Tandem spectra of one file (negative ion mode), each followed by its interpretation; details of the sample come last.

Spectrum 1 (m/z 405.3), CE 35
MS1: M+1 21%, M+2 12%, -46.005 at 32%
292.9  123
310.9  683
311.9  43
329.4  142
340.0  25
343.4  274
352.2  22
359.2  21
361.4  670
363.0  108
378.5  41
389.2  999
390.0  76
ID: Best ion formula, uncertain: C21H41O5S-. The call may need more than this one scan. RT = 4155 s

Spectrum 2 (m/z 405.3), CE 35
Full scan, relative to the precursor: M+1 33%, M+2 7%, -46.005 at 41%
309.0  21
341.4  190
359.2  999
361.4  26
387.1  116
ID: Best ion formula, uncertain: C21H41O5S-. The call may need more than this one scan. RT = 4214 s

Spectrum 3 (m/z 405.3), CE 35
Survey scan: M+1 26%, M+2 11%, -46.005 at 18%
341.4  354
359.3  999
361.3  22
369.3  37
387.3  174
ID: Best ion formula, uncertain: C21H41O5S-. The call may need more than this one scan. RT = 4186 s

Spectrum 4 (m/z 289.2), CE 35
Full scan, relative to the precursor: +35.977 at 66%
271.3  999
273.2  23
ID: Best ion formula, uncertain: C15H29O3S-. This scan alone may not settle the call. RT = 4113 s

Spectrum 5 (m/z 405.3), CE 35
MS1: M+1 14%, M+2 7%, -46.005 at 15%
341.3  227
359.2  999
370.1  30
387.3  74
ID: Best ion formula, uncertain: C21H41O5S-. The call may need more than this one scan. RT = 4095 s

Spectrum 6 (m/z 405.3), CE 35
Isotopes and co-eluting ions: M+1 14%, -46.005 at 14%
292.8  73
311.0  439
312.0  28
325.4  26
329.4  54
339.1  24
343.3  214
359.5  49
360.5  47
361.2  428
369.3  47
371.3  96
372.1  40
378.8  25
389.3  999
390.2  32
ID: Best ion formula, uncertain: C21H41O5S-. The call may need more than this one scan. RT = 4189 s

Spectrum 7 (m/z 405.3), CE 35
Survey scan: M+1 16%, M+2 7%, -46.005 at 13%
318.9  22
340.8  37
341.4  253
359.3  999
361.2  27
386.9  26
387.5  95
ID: Best ion formula, uncertain: C21H41O5S-. The call may need more than this one scan. RT = 4101 s

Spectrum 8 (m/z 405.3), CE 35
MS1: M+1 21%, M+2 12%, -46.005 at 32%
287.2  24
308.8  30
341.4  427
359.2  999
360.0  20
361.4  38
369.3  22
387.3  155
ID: Best ion formula, uncertain: C21H41O5S-. The call may need more than this one scan. RT = 4155 s

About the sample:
Acquired on: LTQ-FT (Thermo Fisher Scientific)
Sample: a blank or control run
Project: LC-MS analysis of parsley
Accession: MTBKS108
